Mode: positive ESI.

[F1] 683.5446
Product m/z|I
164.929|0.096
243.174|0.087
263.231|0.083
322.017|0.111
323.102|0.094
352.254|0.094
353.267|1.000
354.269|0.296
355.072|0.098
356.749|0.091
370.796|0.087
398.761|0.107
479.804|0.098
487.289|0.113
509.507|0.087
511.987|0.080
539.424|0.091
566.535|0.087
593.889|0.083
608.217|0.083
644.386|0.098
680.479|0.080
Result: Ion formula C38H76NaO8+; adduct and structure open. A better scan would help confirm this. (p = 0.97). RT = 506 s.
Annotated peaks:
539.424 = C30H60NaO6+
243.174 = C17H23O+

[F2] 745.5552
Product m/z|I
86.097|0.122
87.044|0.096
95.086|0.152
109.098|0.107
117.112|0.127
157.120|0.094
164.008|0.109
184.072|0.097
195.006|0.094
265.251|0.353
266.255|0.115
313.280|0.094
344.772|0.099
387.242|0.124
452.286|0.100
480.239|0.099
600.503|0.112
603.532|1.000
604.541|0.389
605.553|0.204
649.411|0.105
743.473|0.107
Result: Small ions: 117.112 C4H13N4+, 95.086 C7H11+, 87.044 C4H7O2+, 86.097 C5H12N+. RT = 589 s

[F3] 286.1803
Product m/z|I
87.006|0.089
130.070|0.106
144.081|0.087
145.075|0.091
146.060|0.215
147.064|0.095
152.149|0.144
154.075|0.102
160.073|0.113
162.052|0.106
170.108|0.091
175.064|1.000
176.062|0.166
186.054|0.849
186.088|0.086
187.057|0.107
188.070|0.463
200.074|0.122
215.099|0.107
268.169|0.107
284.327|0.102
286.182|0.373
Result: Ion C18H24NO2+, likely [M+H]+ of C18H23NO2; structure open. (p = 0.79). RT = 595 s.
Ranked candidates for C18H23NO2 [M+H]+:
0.13 1-hydroxy-2-(non-1-en-1-yl)quinolin-4-one, CCCCCCCC=Cc1cc(=O)c2ccccc2n1O
0.87 other
Annotated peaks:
286.182 = C18H24NO2+ (precursor)
268.169 = C18H22NO+ loss of H2O
188.070 = C11H10NO2+ loss of C7H14
186.054 = C11H8NO2+
146.060 = C9H8NO+
144.081 = C10H10N+

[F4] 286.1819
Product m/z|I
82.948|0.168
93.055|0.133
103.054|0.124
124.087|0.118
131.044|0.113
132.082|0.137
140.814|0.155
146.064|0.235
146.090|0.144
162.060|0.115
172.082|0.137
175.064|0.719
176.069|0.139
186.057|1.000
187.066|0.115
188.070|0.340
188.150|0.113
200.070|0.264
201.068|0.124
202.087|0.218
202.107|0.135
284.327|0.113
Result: Ion formula C18H24NO2+; adduct and structure open. A better scan would help confirm this. Some main peaks are unassigned, so the spectrum may be mixed. RT = 702 s

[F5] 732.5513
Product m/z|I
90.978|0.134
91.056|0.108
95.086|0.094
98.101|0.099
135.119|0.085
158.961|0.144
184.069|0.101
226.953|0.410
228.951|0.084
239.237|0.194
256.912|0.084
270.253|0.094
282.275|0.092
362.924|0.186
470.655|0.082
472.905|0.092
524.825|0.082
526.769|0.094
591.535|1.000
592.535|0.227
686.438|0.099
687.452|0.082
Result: Ion formula C40H79NO8P+; adduct and structure open. RT = 790 s

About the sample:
Acquired on: maXis
Run type: blank
Data set: CF Strains Todd Hewitt Agar
